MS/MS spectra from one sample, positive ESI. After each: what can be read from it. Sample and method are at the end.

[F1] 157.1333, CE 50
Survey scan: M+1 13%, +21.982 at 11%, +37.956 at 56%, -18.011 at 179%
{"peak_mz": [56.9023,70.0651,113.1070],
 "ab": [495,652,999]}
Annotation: Likely formula C8H16N2O ([M+H]+, ion C8H17N2O+). Retention 19.2 min.
Assigned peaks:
  113.1070 = C6H13N2+ (C2H4O lost)
  70.0651 = C4H8N+ (C4H9NO lost)

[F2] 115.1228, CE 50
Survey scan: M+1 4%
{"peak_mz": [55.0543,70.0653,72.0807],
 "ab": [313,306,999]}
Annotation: Likely formula C6H14N2 ([M+H]+, ion C6H15N2+). Retention 19.2 min.
Assigned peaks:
  72.0807 = C4H10N+ (C2H5N lost)
  70.0653 = C4H8N+ (C2H7N lost)
  55.0543 = C4H7+ (C2H8N2 lost)
Candidates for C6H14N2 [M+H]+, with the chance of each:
  2,4,5-trimethylimidazolidine, CC1NC(C)C(C)N1, p=5%
  2-methyl-1,3-diazepane, CC1NCCCCN1, p=4%
  N'-ethenylbutane-1,4-diamine, C=CNCCCCN, p=4%
  2-(aziridin-1-yl)-2-methylpropan-1-amine, CC(C)(CN)N1CC1, p=3%
  none of these, p=84%

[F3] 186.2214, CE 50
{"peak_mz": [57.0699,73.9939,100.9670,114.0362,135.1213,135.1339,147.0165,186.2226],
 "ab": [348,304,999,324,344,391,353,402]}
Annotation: Tentative composition C12H28N+. Much of the strong signal is not assigned to this ion. The spectrum may be mixed. Retention 19.2 min.

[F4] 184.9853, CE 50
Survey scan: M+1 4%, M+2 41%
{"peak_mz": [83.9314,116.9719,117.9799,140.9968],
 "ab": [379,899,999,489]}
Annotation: Reads as inorganic or metal-containing ion. Retention 19.2 min.

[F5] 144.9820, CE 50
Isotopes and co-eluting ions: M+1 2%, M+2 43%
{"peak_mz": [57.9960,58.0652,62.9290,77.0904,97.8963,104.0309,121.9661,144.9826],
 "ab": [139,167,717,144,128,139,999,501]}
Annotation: Reads as inorganic or metal-containing ion. This scan alone may not settle the call. Retention 19.2 min.

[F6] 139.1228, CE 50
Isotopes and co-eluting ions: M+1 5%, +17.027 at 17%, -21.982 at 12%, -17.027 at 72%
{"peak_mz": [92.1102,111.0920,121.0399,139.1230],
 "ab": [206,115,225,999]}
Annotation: Composition C8H15N2+; not identified further. This scan alone may not settle the call. Retention 19.2 min.

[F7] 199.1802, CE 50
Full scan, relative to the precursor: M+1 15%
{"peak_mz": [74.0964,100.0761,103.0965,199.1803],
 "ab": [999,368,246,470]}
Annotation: Likely formula C11H22N2O ([M+H]+, ion C11H23N2O+). Retention 19.2 min.
Assigned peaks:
  199.1803 = precursor
  100.0761 = C5H10NO+ (C6H13N lost)
  74.0964 = C4H12N+
Candidates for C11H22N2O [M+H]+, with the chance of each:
  3-cyclohexyl-1,1-diethylurea, CCN(CC)C(=O)NC1CCCCC1, p=40%
  none of these, p=60%

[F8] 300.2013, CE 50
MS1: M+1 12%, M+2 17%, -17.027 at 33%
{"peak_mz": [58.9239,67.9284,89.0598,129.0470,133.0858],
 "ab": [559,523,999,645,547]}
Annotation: Tentatively Hexaethylene glycol, OCCOCCOCCOCCOCCOCCO or a related isomer (C12H26O7, [M+NH4]+). Much of the strong signal is not assigned to this ion. Retention 19.2 min.

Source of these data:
Organism: Homo sapiens (uninfected)
Mass spectrometer: Thermo Orbitrap Exploris 240
Material: red blood cells
Dose: 41 µM
Time: 12 h
Health: uninfected
Sample: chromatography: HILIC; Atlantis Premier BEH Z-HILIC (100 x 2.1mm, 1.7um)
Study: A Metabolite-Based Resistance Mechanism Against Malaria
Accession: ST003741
